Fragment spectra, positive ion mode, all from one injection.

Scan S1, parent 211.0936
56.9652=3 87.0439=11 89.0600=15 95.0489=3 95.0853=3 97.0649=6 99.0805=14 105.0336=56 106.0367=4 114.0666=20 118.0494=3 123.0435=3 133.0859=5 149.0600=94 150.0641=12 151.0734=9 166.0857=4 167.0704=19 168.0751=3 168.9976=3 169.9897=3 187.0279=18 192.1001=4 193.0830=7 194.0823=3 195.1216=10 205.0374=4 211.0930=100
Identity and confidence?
Ion formula probably C9H16NaO4+. Retention 0.7 min.

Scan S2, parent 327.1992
56.9017=3 73.0287=7[C3H5O2+] 87.0441=6[C4H7O2+] 87.0895=3 89.0599=100[C4H9O2+ (piece *CCOCCO)] 97.0282=3 98.9844=4 99.8590=4 114.0661=16 120.0811=6 132.0810=14 133.0860=61[C6H13O3+ (piece *CCOCCOCCO)] 140.0681=19 145.0491=4[C6H9O4+] 166.0860=5 177.1118=16[C8H17O4+ (piece *CCOCCOCCOCCO)] 178.0867=6 198.0914=3 244.0975=4 246.1113=5 260.8071=3 262.1075=4 264.1233=13 283.1750=18[C12H27O7+ (loss of C2H4O)] 289.7527=4 292.1178=17 310.1274=35 327.1985=6[C14H31O8+ (precursor)]
What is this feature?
Likely heptaethylene glycol, OCCOCCOCCOCCOCCOCCOCCO (C14H30O8, [M+H]+). Estimated probability 0.87. Retention 0.7 min.
Candidates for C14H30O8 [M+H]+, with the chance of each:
  0.87 heptaethylene glycol, OCCOCCOCCOCCOCCOCCOCCO
  0.13 not listed

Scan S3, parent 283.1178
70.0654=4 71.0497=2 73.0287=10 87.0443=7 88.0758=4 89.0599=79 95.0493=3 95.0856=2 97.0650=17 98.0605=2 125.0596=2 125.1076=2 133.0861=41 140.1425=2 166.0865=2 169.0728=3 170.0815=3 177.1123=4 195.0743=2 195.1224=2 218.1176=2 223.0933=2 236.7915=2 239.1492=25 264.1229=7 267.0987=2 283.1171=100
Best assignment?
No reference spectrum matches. No formula scored well. Low-mass fragments fit 133.0861 C6H13O3+, 97.0650 C6H9O+, 89.0599 C4H9O2+, 88.0758 C4H10NO+, 87.0443 C4H7O2+, 73.0287 C3H5O2+, 70.0654 C4H8N+. Retention 0.6 min.

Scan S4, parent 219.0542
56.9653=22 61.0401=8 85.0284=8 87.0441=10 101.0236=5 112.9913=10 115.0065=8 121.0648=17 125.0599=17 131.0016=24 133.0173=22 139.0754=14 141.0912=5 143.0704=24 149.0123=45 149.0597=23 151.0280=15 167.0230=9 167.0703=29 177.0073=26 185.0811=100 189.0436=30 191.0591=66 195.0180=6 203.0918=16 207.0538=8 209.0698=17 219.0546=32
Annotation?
Reads as calcium adduct ion (CaC7H15O5+). This scan alone may not settle the call. Estimated probability 0.95. Retention 0.7 min.

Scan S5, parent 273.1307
72.0811=1 84.0447=1 84.9601=1 87.0442=3[C4H7O2+] 95.0490=1 99.0442=1 102.0549=1 109.0652=1 113.0597=1 115.0367=38[C3H8NaO3+] 116.0400=1 123.0438=1 140.0683=4 149.0612=1 158.1179=3 165.0560=1 169.0859=1 180.9992=1 181.0836=6[C8H14NaO3+ (loss of C3H8O3)] 204.1227=1 214.9180=1 215.0547=1 226.1194=4 231.0319=1 232.9274=4 247.0258=1 250.9390=1 273.1308=100[C11H22NaO6+ (precursor)]
Best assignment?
The ion is C11H22NaO6+. This scan alone may not settle the call. Estimated probability 0.91. Retention 0.7 min.

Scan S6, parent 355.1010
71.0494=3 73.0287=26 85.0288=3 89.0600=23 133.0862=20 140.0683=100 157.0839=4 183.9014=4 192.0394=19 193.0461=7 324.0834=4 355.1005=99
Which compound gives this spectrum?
Ion formula probably C14H20NaO9+. Retention 0.6 min.

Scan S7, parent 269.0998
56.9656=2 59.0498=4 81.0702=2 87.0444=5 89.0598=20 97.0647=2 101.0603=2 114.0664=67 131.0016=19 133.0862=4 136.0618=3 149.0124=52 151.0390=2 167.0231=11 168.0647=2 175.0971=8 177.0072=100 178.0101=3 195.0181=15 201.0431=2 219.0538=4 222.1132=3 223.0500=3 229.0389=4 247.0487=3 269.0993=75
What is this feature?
Ion formula probably C11H18NaO6+. This scan alone may not settle the call. Some main peaks are unassigned, so the spectrum may be mixed. Retention 0.7 min.

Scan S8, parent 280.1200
56.9654=10 57.0705=5[C4H9+] 87.0441=13[C4H7O2+] 101.0597=5[C5H9O2+] 108.0445=5[C6H6NO+] 119.0018=5 120.0806=21[C8H10N+] 123.0443=21[C7H7O2+] 131.0580=6 132.0656=14[C5H10NO3+] 132.0810=7[C9H10N+] 145.0173=6 149.0238=35[C8H5O3+] 163.0281=38 164.9847=5 178.0841=6 181.0502=12[C9H9O4+ (loss of C5H9NO)] 189.0435=28 204.0440=6 207.0537=38[C10H9NO4+•] 221.0902=87 233.0697=100[C12H11NO4+•] 234.0737=14 234.1133=29[C13H16NO3+ (loss of CH2O2)] 251.0799=44[C12H13NO5+•] 261.1524=5 262.1083=23[C14H16NO4+ (loss of H2O)] 280.1185=22[C14H18NO5+ (precursor)]
Identity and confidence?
Ion formula probably C14H18NO5+. Estimated probability 0.71. Retention 0.6 min.

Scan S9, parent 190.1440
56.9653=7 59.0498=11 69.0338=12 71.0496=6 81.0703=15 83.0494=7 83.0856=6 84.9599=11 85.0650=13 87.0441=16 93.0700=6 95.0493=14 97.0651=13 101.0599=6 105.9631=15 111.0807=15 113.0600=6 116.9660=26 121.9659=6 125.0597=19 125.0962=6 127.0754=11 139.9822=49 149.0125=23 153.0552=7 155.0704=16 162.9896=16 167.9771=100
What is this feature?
Ion formula probably C9H20NO3+. Some main peaks are unassigned, so the spectrum may be mixed. Retention 0.7 min.

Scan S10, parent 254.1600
57.0704=16[C4H9+] 60.0813=18 71.0494=11[C4H7O+] 71.0862=11[C5H11+] 81.0701=16[C6H9+] 87.0443=100[C4H7O2+] 95.0494=11[C6H7O+] 95.0855=18[C7H11+] 97.0653=11[C6H9O+] 103.0392=17[C4H7O3+] 114.0663=17 152.9952=12 163.0969=44[C7H15O4+ (loss of C3H9NO2)] 165.0894=42 180.9893=32 189.0072=11 191.0911=14[C8H15O5+ (loss of C2H9NO)] 193.0946=35 195.0421=39 207.1214=13 209.1018=58[C8H17O6+ (loss of C2H7N)] 213.9240=60 219.1495=14 230.9954=19 231.9332=12 236.0912=14 237.0739=13 237.1597=16
Annotation?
Ion formula probably C10H24NO6+. Estimated probability 0.85. Retention 0.6 min.

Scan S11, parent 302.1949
62.0605=6[C2H8NO+] 70.0656=4[C4H8N+] 81.0702=11[C6H9+] 102.0915=100[C5H12NO+] 108.0411=3 112.0760=6[C6H10NO+] 123.0444=6[C7H7O2+] 123.1172=21[C9H15+] 137.0603=5[C8H9O2+] 147.0448=3 151.0390=17[C8H7O3+] 157.0841=5 165.0554=2 193.0494=3 262.0376=3 302.1957=55[C15H28NO5+ (precursor)]
Annotation?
[M+H]+ of C15H27NO5; best candidate, uncertain: CC1(C)CC(OC(=O)CCC(=O)O)CC(C)(C)N1CCO. Estimated probability 0.69. Retention 0.7 min.
Candidates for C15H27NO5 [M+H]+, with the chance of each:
  0.69 CC1(C)CC(OC(=O)CCC(=O)O)CC(C)(C)N1CCO
  0.31 not listed

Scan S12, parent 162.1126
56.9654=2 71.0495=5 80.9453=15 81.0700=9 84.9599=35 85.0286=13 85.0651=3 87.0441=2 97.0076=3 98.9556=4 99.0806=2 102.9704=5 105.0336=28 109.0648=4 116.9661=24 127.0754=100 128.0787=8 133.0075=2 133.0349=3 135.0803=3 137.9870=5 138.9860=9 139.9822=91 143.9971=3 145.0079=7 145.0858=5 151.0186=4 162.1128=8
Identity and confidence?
C7H16NO3+; most likely C7H12O3 as [M+NH4]+. No structure assigned. Some main peaks are unassigned, so the spectrum may be mixed. Retention 0.7 min.

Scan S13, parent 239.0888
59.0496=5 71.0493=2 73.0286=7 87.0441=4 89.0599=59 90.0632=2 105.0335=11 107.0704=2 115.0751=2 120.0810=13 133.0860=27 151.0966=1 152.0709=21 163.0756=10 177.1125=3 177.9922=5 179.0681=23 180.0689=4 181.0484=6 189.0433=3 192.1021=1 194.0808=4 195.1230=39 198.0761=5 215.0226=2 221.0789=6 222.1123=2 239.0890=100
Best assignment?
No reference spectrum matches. No formula scored well. Neutral losses: H2O to 221.0789, C2H4O2 to 179.0681. Low-mass fragments fit 120.0810 C8H10N+, 89.0599 C4H9O2+, 87.0441 C4H7O2+, 73.0286 C3H5O2+, 59.0496 C3H7O+. Retention 0.7 min.

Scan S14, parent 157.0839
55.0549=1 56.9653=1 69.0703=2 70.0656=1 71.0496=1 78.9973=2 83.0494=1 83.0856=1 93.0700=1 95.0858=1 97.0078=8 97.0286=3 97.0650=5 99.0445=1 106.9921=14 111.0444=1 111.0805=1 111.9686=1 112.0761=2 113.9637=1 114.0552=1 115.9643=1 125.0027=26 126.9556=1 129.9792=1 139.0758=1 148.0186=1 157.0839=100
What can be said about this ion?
Ion formula probably C6H14NaO3+. Retention 0.7 min.

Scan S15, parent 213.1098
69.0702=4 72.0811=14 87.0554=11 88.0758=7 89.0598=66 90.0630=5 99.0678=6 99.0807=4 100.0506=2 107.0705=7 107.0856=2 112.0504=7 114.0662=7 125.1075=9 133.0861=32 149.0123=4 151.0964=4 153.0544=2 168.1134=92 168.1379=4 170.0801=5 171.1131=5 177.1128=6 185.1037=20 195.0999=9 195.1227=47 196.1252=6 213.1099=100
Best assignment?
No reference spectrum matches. No formula scored well. Low-mass fragments fit 133.0861 C6H13O3+, 114.0662 C4H8N3O+, 112.0504 C4H6N3O+, 107.0705 C4H11O3+, 89.0598 C4H9O2+, 88.0758 C4H10NO+, 72.0811 C4H10N+. Retention 0.7 min.

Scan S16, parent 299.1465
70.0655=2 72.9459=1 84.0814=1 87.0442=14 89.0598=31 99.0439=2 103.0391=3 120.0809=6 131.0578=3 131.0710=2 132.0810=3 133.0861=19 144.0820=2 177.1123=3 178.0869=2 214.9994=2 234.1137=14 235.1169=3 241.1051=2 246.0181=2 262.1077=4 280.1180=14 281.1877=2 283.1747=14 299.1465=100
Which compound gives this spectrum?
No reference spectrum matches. No formula scored well. Low-mass fragments fit 133.0861 C6H13O3+, 132.0810 C9H10N+, 131.0710 C6H11O3+, 120.0809 C8H10N+, 103.0391 C4H7O3+, 89.0598 C4H9O2+, 87.0442 C4H7O2+, 70.0655 C4H8N+. Retention 0.7 min.

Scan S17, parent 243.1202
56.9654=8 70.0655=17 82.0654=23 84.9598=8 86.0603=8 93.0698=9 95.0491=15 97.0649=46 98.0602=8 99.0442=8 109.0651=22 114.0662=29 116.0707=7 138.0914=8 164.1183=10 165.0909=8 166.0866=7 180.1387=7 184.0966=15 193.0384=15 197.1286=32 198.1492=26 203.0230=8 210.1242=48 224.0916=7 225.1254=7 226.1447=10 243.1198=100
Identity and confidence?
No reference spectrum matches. No formula scored well. Low-mass fragments fit 114.0662 C4H8N3O+, 98.0602 C5H8NO+, 93.0698 C7H9+, 86.0603 C4H8NO+, 82.0654 C5H8N+, 70.0655 C4H8N+. Retention 0.6 min.

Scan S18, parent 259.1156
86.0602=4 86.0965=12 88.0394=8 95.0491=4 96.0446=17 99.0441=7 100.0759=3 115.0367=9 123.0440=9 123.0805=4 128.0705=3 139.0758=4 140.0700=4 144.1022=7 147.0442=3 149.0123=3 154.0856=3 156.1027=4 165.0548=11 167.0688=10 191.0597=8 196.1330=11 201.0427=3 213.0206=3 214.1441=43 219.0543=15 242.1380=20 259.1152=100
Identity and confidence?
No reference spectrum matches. No formula scored well. Low-mass fragments fit 156.1027 C8H14NO2+, 100.0759 C5H10NO+, 96.0446 C5H6NO+, 88.0394 C3H6NO2+, 86.0965 C5H12N+, 86.0602 C4H8NO+. Retention 0.6 min.

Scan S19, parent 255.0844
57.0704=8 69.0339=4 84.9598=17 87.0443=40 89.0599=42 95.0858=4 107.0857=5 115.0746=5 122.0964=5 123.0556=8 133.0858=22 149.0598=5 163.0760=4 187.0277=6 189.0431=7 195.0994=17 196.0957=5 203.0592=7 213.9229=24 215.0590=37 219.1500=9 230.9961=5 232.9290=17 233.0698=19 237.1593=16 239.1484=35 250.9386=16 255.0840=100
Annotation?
Ion formula probably C10H16NaO6+. Retention 0.7 min.

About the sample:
Sample origin: Homo sapiens
MS platform: Q Exactive
This injection: material: feces; time: day 2; method: C18 reverse phase, positive ESI, Q Exactive; extract: ethanol-water (9:1)
